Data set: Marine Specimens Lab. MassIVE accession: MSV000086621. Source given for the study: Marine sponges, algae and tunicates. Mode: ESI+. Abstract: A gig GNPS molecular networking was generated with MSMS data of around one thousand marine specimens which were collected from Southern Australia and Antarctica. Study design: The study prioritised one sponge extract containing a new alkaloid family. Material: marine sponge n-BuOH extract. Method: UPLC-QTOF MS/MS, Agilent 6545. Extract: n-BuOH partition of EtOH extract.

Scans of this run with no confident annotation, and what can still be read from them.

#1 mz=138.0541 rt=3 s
50.015(9.95) | 51.024(45.36) (C4H3+ (C3H5NO2 lost)) | 51.941(9.07) | 52.031(28.22) | 53.040(28.74) (C4H5+ (C3H3NO2 lost)) | 55.935(100.00) | 56.934(10.61) | 65.040(50.54) (C5H5+ (C2H3NO2 lost)) | 66.036(13.66) | 67.043(9.17) | 67.052(8.08) | 78.034(20.92) (C5H4N+ (C2H4O2 lost)) | 79.042(36.69) | 81.940(27.54) | 92.051(24.13) (C6H6N+ (CH2O2 lost)) | 93.060(18.62) | 94.064(12.71) (C6H8N+ (CO2 lost)) | 95.067(15.39)
Annotation?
Composition C7H8NO2+; not identified further. Class: Pyridines and derivatives.

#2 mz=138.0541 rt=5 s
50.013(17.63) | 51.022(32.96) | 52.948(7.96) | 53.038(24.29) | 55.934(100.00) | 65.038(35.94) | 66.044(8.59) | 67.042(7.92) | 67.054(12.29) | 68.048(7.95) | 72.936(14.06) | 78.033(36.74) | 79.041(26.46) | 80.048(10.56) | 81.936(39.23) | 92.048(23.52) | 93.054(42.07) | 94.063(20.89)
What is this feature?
Composition C7H8NO2+; not identified further. Some main peaks are unassigned, so the spectrum may be mixed.

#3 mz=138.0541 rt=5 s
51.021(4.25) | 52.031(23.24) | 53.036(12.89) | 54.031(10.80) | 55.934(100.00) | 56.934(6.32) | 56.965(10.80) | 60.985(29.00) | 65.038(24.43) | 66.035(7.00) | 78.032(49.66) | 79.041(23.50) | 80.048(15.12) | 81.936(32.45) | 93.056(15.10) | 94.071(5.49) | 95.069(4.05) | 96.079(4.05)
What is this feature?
Composition C7H8NO2+; not identified further. A better scan would help confirm this. Some main peaks are unassigned, so the spectrum may be mixed.

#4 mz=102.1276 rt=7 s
51.025(56.93) | 58.065(100.00) (C3H8N+ (C3H8 lost)) | 60.990(3.03) | 63.931(10.99) | 72.937(5.01) | 74.920(4.94) | 87.927(8.34)
What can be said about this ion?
[M+H]+ of C6H15N; best candidate, uncertain: Triethylamine, CCN(CC)CC. Class: Organonitrogen compounds. A better scan would help confirm this.
Chance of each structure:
Triethylamine, CCN(CC)CC as [M+H]+, p=0.62
trimethyl(propyl)azanium, CCC[N+](C)(C)C as [M]+, p=0.04
other, p=0.34

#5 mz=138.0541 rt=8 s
51.023(21.79) (C4H3+ (C3H5NO2 lost)) | 52.031(64.26) | 53.039(34.18) (C4H5+ (C3H3NO2 lost)) | 55.935(100.00) | 60.986(29.35) | 65.039(49.71) (C5H5+ (C2H3NO2 lost)) | 66.037(15.98) | 66.045(13.22) | 72.938(17.33) | 76.964(12.84) | 77.027(15.25) | 78.034(24.44) (C5H4N+ (C2H4O2 lost)) | 79.043(31.76) | 80.050(13.46) (C5H6N+ (C2H2O2 lost)) | 81.937(57.52) | 92.050(33.54) (C6H6N+ (CH2O2 lost)) | 93.059(19.23) | 94.063(20.31)
Annotation?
Composition C7H8NO2+; not identified further. Class: Pyridines and derivatives.

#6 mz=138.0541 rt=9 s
51.023(5.39) (C4H3+ (C3H5NO2 lost)) | 52.030(36.94) | 52.946(18.02) | 53.039(51.51) (C4H5+ (C3H3NO2 lost)) | 55.935(100.00) | 60.986(25.49) | 65.039(34.96) (C5H5+ (C2H3NO2 lost)) | 66.045(21.57) | 67.044(6.81) | 78.034(26.64) (C5H4N+ (C2H4O2 lost)) | 79.042(9.10) | 80.048(8.70) (C5H6N+ (C2H2O2 lost)) | 81.938(33.52) | 92.051(18.97) | 93.056(21.68) | 94.066(40.84) (C6H8N+ (CO2 lost)) | 95.073(6.38) | 122.950(5.23)
What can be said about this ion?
Composition C7H8NO2+; not identified further. Class: Pyridines and derivatives.

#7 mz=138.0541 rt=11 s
51.023(17.35) (C4H3+ (C3H5NO2 lost)) | 52.032(9.55) | 53.038(46.51) (C4H5+ (C3H3NO2 lost)) | 55.934(100.00) | 56.940(21.51) | 58.044(13.96) | 60.986(11.76) | 65.039(62.99) (C5H5+ (C2H3NO2 lost)) | 66.034(68.46) (C4H4N+ (C3H4O2 lost)) | 66.045(31.93) | 67.054(47.95) (C5H7+ (C2HNO2 lost)) | 72.936(22.01) | 77.039(11.10) (C6H5+ (CH3NO2 lost)) | 78.034(52.64) (C5H4N+ (C2H4O2 lost)) | 79.044(10.30) | 80.048(13.27) (C5H6N+ (C2H2O2 lost)) | 81.938(58.79) | 92.049(43.16) (C6H6N+ (CH2O2 lost))
Best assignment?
Composition C7H8NO2+; not identified further. Class: Pyridines and derivatives.

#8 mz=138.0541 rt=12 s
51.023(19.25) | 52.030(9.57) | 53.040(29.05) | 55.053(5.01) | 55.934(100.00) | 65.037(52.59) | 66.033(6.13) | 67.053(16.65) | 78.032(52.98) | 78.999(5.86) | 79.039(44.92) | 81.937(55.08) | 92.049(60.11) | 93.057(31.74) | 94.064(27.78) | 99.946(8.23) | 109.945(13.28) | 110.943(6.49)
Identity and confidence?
Composition C7H8NO2+; not identified further. Some main peaks are unassigned, so the spectrum may be mixed.

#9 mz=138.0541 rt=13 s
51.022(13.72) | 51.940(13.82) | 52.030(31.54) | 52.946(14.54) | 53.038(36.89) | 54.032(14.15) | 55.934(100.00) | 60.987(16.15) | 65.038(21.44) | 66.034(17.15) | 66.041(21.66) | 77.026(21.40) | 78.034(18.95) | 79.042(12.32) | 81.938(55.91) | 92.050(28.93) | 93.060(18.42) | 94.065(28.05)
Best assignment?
Composition C7H8NO2+; not identified further. Some main peaks are unassigned, so the spectrum may be mixed.

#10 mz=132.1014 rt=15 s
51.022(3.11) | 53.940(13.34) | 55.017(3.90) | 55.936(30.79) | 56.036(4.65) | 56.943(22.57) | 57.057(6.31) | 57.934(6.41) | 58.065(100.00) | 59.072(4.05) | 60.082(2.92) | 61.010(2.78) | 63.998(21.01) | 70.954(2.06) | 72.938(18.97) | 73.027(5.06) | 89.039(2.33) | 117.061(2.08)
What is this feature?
C6H14NO2+; most likely C6H13NO2 as [M+H]+. No structure assigned. Some main peaks are unassigned, so the spectrum may be mixed.

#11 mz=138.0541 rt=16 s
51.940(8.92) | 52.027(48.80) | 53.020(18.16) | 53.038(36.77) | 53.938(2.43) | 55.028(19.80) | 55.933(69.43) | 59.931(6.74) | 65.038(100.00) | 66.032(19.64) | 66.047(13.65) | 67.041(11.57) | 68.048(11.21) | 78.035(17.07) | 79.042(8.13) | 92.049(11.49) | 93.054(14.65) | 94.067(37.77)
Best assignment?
Composition C7H8NO2+; not identified further.

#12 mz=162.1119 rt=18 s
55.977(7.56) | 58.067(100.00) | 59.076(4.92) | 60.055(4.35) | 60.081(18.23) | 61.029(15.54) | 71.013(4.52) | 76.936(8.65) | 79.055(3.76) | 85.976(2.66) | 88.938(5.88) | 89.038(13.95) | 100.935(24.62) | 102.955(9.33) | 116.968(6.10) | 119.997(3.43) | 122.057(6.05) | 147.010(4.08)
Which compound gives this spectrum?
Composition C7H16NO3+; not identified further. Some main peaks are unassigned, so the spectrum may be mixed.

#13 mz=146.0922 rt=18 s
54.997(15.06) | 55.029(86.91) (C2H3N2+ (C3H9NO2 lost)) | 55.942(1.53) | 57.933(36.52) | 58.029(100.00) (C2H4NO+ (C3H8N2O lost)) | 58.064(38.50) (C3H8N+ (C2H4N2O2 lost)) | 59.016(26.37) | 60.057(20.81) | 71.050(23.41) (C4H7O+ (CH5N3O lost))
Annotation?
C5H12N3O2+; most likely C5H11N3O2 as [M+H]+. No structure assigned.
Chance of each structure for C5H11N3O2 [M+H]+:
2-(dihydroxymethyl)azetidine-1-carboximidamide, N=C(N)N1CCC1C(O)O, p=0.08
CN(C)CC(=O)NNC=O (in silico), p=0.04
other, p=0.88

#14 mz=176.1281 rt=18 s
51.023(8.60) (C4H3+) | 56.024(8.75) | 56.966(9.08) | 57.034(5.68) (C3H5O+) | 57.933(4.55) | 58.066(100.00) (C3H8N+) | 59.074(10.94) | 60.080(9.69) (C3H10N+) | 66.047(6.14) | 71.048(7.64) (C4H7O+) | 76.938(12.35) | 85.028(11.97) (C4H5O2+ (C4H13NO lost)) | 100.936(16.43) | 102.953(24.61) | 104.974(5.40) | 119.990(4.96) | 130.944(3.63) | 145.968(3.96)
What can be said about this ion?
C8H18NO3+; most likely C8H17NO3 as [M+H]+. No structure assigned.

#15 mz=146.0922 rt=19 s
55.029(81.45) (C2H3N2+ (C3H9NO2 lost)) | 58.028(38.26) (C2H4NO+ (C3H8N2O lost)) | 58.064(61.57) (C3H8N+ (C2H4N2O2 lost)) | 59.015(23.93) | 60.056(100.00) | 68.981(46.17) | 72.053(48.75) | 84.082(49.22) | 84.958(16.36)
Annotation?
C5H12N3O2+; most likely C5H11N3O2 as [M+H]+. No structure assigned.

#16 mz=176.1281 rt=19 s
51.023(5.35) (C4H3+) | 56.024(14.36) | 57.033(7.04) (C3H5O+) | 58.065(100.00) (C3H8N+) | 59.073(12.89) | 60.079(26.20) | 70.956(3.17) | 71.047(4.88) | 85.030(4.50) (C4H5O2+ (C4H13NO lost)) | 96.944(3.04) | 97.935(2.42) | 100.935(21.03) | 101.941(5.69) | 102.950(15.34) | 104.045(3.26) | 104.966(10.58) | 118.981(2.54) | 120.080(4.33)
Annotation?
C8H18NO3+; most likely C8H17NO3 as [M+H]+. No structure assigned.

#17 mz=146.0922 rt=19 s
55.029(100.00) (C2H3N2+ (C3H9NO2 lost)) | 55.934(13.98) | 58.027(11.07) (C2H4NO+ (C3H8N2O lost)) | 58.062(16.16) | 59.012(13.31) (C2H3O2+ (C3H9N3 lost)) | 60.055(41.48) | 62.990(12.47) | 68.981(20.85) | 72.059(18.96) | 84.029(5.82) | 87.981(5.54) | 90.901(14.23) | 105.001(9.47)
Identity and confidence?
C5H12N3O2+; most likely C5H11N3O2 as [M+H]+. No structure assigned. A better scan would help confirm this.

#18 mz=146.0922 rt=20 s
55.030(52.98) (C2H3N2+ (C3H9NO2 lost)) | 55.937(12.25) | 58.028(46.70) (C2H4NO+ (C3H8N2O lost)) | 58.051(27.22) | 58.066(100.00) (C3H8N+ (C2H4N2O2 lost)) | 60.057(69.24) | 63.995(14.61) | 69.987(20.67) | 71.934(4.16) | 77.043(11.17) | 90.901(13.32)
Best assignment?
C5H12N3O2+; most likely C5H11N3O2 as [M+H]+. No structure assigned.

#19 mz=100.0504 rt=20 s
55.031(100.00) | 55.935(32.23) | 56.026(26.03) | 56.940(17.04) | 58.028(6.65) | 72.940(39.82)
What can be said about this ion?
Composition C3H6N3O+; not identified further. A better scan would help confirm this. Some main peaks are unassigned, so the spectrum may be mixed.

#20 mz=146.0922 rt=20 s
55.029(43.46) (C2H3N2+ (C3H9NO2 lost)) | 55.937(21.90) | 56.014(7.05) (C2H2NO+ (C3H10N2O lost)) | 57.057(6.56) | 57.935(2.93) | 58.028(20.01) (C2H4NO+ (C3H8N2O lost)) | 59.011(12.56) | 60.057(100.00) | 61.009(10.15) | 63.998(13.67) | 68.979(15.97) | 70.944(8.29) | 70.956(13.66) | 72.056(3.08) | 87.984(20.58) | 90.901(12.32)
Annotation?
C5H12N3O2+; most likely C5H11N3O2 as [M+H]+. No structure assigned. A better scan would help confirm this.

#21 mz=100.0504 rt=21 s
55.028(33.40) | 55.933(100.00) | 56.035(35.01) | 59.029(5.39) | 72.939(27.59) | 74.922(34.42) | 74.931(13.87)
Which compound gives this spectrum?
Best ion formula, uncertain: C3H6N3O+. Some main peaks are unassigned, so the spectrum may be mixed.

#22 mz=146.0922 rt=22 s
55.028(100.00) (C2H3N2+ (C3H9NO2 lost)) | 55.934(67.53) | 57.938(9.50) | 58.028(84.86) (C2H4NO+ (C3H8N2O lost)) | 58.064(13.54) (C3H8N+ (C2H4N2O2 lost)) | 60.056(13.64) | 60.081(3.34) | 63.997(14.15) | 69.981(18.52) | 70.942(23.63) | 70.955(22.33) | 72.054(6.55) | 78.040(12.66) | 79.028(13.10) (C4H3N2+ (CH9NO2 lost))
Best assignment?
C5H12N3O2+; most likely C5H11N3O2 as [M+H]+. No structure assigned.

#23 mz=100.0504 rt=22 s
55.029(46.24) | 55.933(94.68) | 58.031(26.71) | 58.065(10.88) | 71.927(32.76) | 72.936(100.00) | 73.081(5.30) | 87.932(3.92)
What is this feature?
Best ion formula, uncertain: C3H6N3O+. Some main peaks are unassigned, so the spectrum may be mixed.

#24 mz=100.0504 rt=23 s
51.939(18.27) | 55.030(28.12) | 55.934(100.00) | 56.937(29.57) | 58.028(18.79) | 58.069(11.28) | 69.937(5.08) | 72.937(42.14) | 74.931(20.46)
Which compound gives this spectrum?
Best ion formula, uncertain: C3H6N3O+. Some main peaks are unassigned, so the spectrum may be mixed.

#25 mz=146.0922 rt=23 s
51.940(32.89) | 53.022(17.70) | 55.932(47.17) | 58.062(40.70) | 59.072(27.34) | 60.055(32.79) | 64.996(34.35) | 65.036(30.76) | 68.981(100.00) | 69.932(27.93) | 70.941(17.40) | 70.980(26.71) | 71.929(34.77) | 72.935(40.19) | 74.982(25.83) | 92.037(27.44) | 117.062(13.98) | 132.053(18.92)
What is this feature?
Composition C5H12N3O2+; not identified further. A better scan would help confirm this. Some main peaks are unassigned, so the spectrum may be mixed.
